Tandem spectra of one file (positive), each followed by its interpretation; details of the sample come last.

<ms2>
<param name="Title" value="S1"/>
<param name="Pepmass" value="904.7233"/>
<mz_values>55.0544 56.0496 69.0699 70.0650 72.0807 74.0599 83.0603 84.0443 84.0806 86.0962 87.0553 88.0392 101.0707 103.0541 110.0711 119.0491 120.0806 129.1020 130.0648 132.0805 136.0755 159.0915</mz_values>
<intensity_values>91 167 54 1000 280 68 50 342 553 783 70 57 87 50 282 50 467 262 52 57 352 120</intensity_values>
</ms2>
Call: Low-mass fragments fit 159.0915 C10H11N2+, 136.0755 C8H10NO+, 132.0805 C9H10N+, 130.0648 C9H8N+, 110.0711 C5H8N3+, 103.0541 C8H7+, 101.0707 C4H9N2O+, 88.0392 C3H6NO2+, 87.0553 C3H7N2O+, 86.0962 C5H12N+, 84.0806 C5H10N+, 84.0443 C4H6NO+, 74.0599 C3H8NO+, 72.0807 C4H10N+, 70.0650 C4H8N+, 69.0699 C5H9+, 56.0496 C3H6N+, 55.0544 C4H7+. No confident formula. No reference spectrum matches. Eluted at 321 s.

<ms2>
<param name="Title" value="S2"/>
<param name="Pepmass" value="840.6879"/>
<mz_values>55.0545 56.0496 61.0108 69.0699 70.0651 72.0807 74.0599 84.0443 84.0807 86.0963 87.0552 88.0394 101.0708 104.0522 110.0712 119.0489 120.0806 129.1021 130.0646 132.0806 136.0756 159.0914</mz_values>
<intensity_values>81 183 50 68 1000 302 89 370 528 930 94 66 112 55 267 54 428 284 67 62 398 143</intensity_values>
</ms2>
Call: Low-mass fragments fit 159.0914 C10H11N2+, 136.0756 C8H10NO+, 132.0806 C9H10N+, 130.0646 C9H8N+, 110.0712 C5H8N3+, 101.0708 C4H9N2O+, 88.0394 C3H6NO2+, 87.0552 C3H7N2O+, 86.0963 C5H12N+, 84.0807 C5H10N+, 84.0443 C4H6NO+, 74.0599 C3H8NO+, 72.0807 C4H10N+, 70.0651 C4H8N+, 69.0699 C5H9+, 56.0496 C3H6N+, 55.0545 C4H7+. No confident formula. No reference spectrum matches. Eluted at 323 s.

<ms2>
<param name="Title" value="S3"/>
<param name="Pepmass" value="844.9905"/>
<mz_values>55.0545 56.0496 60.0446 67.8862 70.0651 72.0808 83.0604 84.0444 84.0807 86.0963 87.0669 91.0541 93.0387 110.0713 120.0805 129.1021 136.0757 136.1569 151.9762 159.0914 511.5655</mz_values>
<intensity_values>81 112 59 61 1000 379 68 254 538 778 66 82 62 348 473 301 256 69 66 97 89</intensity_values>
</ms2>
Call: Low-mass fragments fit 159.0914 C10H11N2+, 136.0757 C8H10NO+, 110.0713 C5H8N3+, 91.0541 C7H7+, 86.0963 C5H12N+, 84.0807 C5H10N+, 84.0444 C4H6NO+, 83.0604 C4H7N2+, 72.0808 C4H10N+, 70.0651 C4H8N+, 60.0446 C2H6NO+, 56.0496 C3H6N+, 55.0545 C4H7+. No confident formula. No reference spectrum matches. Eluted at 323 s.

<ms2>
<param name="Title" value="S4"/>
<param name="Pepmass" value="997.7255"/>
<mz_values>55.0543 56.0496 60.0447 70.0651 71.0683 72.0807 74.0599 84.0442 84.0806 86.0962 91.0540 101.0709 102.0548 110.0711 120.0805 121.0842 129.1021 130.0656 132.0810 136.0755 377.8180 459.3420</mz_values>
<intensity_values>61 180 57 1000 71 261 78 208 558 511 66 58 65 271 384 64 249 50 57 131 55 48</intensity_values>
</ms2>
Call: Low-mass fragments fit 136.0755 C8H10NO+, 132.0810 C9H10N+, 110.0711 C5H8N3+, 102.0548 C4H8NO2+, 101.0709 C4H9N2O+, 91.0540 C7H7+, 86.0962 C5H12N+, 84.0806 C5H10N+, 84.0442 C4H6NO+, 74.0599 C3H8NO+, 72.0807 C4H10N+, 70.0651 C4H8N+, 60.0447 C2H6NO+, 56.0496 C3H6N+, 55.0543 C4H7+. No confident formula. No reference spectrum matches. Eluted at 324 s.

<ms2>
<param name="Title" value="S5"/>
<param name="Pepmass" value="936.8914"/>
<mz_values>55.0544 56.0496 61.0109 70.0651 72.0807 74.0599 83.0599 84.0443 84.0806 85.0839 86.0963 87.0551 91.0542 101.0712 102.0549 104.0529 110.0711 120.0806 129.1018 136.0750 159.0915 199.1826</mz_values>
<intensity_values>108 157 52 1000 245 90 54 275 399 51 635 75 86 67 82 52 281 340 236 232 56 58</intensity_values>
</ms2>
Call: Low-mass fragments fit 159.0915 C10H11N2+, 110.0711 C5H8N3+, 102.0549 C4H8NO2+, 101.0712 C4H9N2O+, 91.0542 C7H7+, 87.0551 C3H7N2O+, 86.0963 C5H12N+, 84.0806 C5H10N+, 84.0443 C4H6NO+, 83.0599 C4H7N2+, 74.0599 C3H8NO+, 72.0807 C4H10N+, 70.0651 C4H8N+, 56.0496 C3H6N+, 55.0544 C4H7+. No confident formula. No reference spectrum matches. Eluted at 328 s.

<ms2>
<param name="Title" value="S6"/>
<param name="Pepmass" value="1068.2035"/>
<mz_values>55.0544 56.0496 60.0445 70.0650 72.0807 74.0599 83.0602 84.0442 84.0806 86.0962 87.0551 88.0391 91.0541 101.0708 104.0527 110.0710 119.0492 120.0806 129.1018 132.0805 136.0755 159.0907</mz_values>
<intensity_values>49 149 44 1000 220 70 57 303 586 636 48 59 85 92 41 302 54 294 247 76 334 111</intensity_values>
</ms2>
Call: Low-mass fragments fit 136.0755 C8H10NO+, 132.0805 C9H10N+, 110.0710 C5H8N3+, 101.0708 C4H9N2O+, 91.0541 C7H7+, 88.0391 C3H6NO2+, 86.0962 C5H12N+, 84.0806 C5H10N+, 84.0442 C4H6NO+, 83.0602 C4H7N2+, 74.0599 C3H8NO+, 72.0807 C4H10N+, 70.0650 C4H8N+, 56.0496 C3H6N+. No confident formula. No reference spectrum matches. Eluted at 328 s.

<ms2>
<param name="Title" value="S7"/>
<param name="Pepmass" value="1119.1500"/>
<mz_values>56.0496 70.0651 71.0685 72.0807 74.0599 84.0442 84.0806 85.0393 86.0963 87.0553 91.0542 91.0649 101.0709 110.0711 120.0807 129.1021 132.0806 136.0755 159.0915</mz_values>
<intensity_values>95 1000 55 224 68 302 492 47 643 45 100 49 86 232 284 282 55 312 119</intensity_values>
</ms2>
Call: Low-mass fragments fit 159.0915 C10H11N2+, 136.0755 C8H10NO+, 132.0806 C9H10N+, 110.0711 C5H8N3+, 101.0709 C4H9N2O+, 91.0542 C7H7+, 86.0963 C5H12N+, 84.0806 C5H10N+, 84.0442 C4H6NO+, 74.0599 C3H8NO+, 72.0807 C4H10N+, 70.0651 C4H8N+, 56.0496 C3H6N+. No confident formula. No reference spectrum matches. Eluted at 330 s.

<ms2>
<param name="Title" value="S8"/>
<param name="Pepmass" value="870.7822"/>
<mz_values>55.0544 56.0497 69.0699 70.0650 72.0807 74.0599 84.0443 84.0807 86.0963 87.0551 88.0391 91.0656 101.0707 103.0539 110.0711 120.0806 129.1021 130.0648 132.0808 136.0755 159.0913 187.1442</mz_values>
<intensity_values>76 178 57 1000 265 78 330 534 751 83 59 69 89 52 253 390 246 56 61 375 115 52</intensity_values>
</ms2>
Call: Low-mass fragments fit 159.0913 C10H11N2+, 136.0755 C8H10NO+, 132.0808 C9H10N+, 130.0648 C9H8N+, 110.0711 C5H8N3+, 103.0539 C8H7+, 101.0707 C4H9N2O+, 88.0391 C3H6NO2+, 87.0551 C3H7N2O+, 86.0963 C5H12N+, 84.0807 C5H10N+, 84.0443 C4H6NO+, 74.0599 C3H8NO+, 72.0807 C4H10N+, 70.0650 C4H8N+, 69.0699 C5H9+, 56.0497 C3H6N+, 55.0544 C4H7+. No confident formula. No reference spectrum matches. Eluted at 332 s.

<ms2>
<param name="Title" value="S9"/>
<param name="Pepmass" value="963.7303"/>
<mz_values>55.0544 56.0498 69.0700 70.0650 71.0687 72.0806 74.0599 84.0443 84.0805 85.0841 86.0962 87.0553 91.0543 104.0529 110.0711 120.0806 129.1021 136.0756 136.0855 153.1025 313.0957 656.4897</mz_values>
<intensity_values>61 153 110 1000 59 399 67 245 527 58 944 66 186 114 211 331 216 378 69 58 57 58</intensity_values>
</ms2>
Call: Low-mass fragments fit 153.1025 C8H13N2O+, 136.0756 C8H10NO+, 110.0711 C5H8N3+, 91.0543 C7H7+, 87.0553 C3H7N2O+, 86.0962 C5H12N+, 84.0805 C5H10N+, 84.0443 C4H6NO+, 74.0599 C3H8NO+, 72.0806 C4H10N+, 70.0650 C4H8N+, 69.0700 C5H9+, 56.0498 C3H6N+, 55.0544 C4H7+. No confident formula. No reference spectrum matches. Eluted at 333 s.

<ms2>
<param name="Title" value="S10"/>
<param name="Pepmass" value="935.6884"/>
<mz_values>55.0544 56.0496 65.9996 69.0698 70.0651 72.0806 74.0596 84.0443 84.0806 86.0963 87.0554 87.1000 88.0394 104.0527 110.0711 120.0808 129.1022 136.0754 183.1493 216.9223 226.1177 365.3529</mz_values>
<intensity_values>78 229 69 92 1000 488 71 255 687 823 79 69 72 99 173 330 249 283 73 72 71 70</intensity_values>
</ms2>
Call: Low-mass fragments fit 136.0754 C8H10NO+, 110.0711 C5H8N3+, 88.0394 C3H6NO2+, 87.0554 C3H7N2O+, 86.0963 C5H12N+, 84.0806 C5H10N+, 84.0443 C4H6NO+, 74.0596 C3H8NO+, 72.0806 C4H10N+, 70.0651 C4H8N+, 69.0698 C5H9+, 56.0496 C3H6N+, 55.0544 C4H7+. No confident formula. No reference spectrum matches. Eluted at 333 s.

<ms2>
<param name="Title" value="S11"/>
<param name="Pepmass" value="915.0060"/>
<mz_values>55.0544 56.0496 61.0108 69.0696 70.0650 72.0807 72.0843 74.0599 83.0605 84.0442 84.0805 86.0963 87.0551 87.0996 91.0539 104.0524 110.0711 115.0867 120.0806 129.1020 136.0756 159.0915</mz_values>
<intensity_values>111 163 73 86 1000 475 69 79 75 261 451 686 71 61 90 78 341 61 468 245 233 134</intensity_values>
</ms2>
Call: Low-mass fragments fit 159.0915 C10H11N2+, 136.0756 C8H10NO+, 115.0867 C5H11N2O+, 110.0711 C5H8N3+, 91.0539 C7H7+, 87.0551 C3H7N2O+, 86.0963 C5H12N+, 84.0805 C5H10N+, 84.0442 C4H6NO+, 83.0605 C4H7N2+, 74.0599 C3H8NO+, 72.0807 C4H10N+, 70.0650 C4H8N+, 69.0696 C5H9+, 56.0496 C3H6N+, 55.0544 C4H7+. No confident formula. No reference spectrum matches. Eluted at 333 s.

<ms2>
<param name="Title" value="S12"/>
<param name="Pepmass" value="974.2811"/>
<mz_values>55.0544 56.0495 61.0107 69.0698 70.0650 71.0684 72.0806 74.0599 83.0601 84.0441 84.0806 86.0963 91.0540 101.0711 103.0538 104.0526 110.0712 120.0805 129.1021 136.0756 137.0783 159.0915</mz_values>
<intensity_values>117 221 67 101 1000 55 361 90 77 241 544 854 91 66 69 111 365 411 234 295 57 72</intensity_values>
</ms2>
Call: Low-mass fragments fit 159.0915 C10H11N2+, 136.0756 C8H10NO+, 110.0712 C5H8N3+, 103.0538 C8H7+, 101.0711 C4H9N2O+, 91.0540 C7H7+, 86.0963 C5H12N+, 84.0806 C5H10N+, 84.0441 C4H6NO+, 83.0601 C4H7N2+, 74.0599 C3H8NO+, 72.0806 C4H10N+, 70.0650 C4H8N+, 69.0698 C5H9+, 56.0495 C3H6N+, 55.0544 C4H7+. No confident formula. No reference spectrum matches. Eluted at 333 s.

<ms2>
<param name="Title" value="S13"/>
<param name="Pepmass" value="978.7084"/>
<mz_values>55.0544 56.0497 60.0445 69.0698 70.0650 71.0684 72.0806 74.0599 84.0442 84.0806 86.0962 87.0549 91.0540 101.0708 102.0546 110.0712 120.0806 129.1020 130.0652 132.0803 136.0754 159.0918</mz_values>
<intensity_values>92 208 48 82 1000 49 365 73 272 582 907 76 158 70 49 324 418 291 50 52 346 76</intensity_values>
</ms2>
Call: Low-mass fragments fit 159.0918 C10H11N2+, 136.0754 C8H10NO+, 132.0803 C9H10N+, 130.0652 C9H8N+, 110.0712 C5H8N3+, 101.0708 C4H9N2O+, 91.0540 C7H7+, 87.0549 C3H7N2O+, 86.0962 C5H12N+, 84.0806 C5H10N+, 84.0442 C4H6NO+, 74.0599 C3H8NO+, 72.0806 C4H10N+, 70.0650 C4H8N+, 69.0698 C5H9+, 56.0497 C3H6N+, 55.0544 C4H7+. No confident formula. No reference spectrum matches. Eluted at 334 s.

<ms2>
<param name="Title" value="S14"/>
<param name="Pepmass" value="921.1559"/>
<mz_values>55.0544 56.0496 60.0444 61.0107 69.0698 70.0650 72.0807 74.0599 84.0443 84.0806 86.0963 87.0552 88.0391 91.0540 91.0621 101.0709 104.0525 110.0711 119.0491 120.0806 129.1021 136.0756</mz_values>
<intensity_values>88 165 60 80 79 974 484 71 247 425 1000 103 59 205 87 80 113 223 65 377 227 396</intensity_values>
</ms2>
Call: Low-mass fragments fit 136.0756 C8H10NO+, 110.0711 C5H8N3+, 101.0709 C4H9N2O+, 91.0540 C7H7+, 88.0391 C3H6NO2+, 87.0552 C3H7N2O+, 86.0963 C5H12N+, 84.0806 C5H10N+, 84.0443 C4H6NO+, 74.0599 C3H8NO+, 72.0807 C4H10N+, 70.0650 C4H8N+, 69.0698 C5H9+, 60.0444 C2H6NO+, 56.0496 C3H6N+, 55.0544 C4H7+. No confident formula. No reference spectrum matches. Eluted at 335 s.

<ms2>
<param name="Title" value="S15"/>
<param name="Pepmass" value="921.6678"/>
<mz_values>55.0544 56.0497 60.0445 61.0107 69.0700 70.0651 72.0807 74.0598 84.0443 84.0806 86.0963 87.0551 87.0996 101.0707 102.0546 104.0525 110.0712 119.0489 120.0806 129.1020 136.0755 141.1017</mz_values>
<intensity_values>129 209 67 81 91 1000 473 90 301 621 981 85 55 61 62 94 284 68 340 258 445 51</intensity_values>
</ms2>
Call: Low-mass fragments fit 136.0755 C8H10NO+, 110.0712 C5H8N3+, 102.0546 C4H8NO2+, 101.0707 C4H9N2O+, 87.0551 C3H7N2O+, 86.0963 C5H12N+, 84.0806 C5H10N+, 84.0443 C4H6NO+, 74.0598 C3H8NO+, 72.0807 C4H10N+, 70.0651 C4H8N+, 69.0700 C5H9+, 60.0445 C2H6NO+, 56.0497 C3H6N+, 55.0544 C4H7+. No confident formula. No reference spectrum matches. Eluted at 335 s.

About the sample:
Sample origin: Mus musculus
Mass spectrometer: Q Exactive
Preparation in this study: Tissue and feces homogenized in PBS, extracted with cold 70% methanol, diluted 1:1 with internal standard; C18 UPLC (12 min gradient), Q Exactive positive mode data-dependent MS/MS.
Sample: genotype: Baat knockout; material: liver; extract: 70% methanol
Study: BAAT knockout mouse metabolome
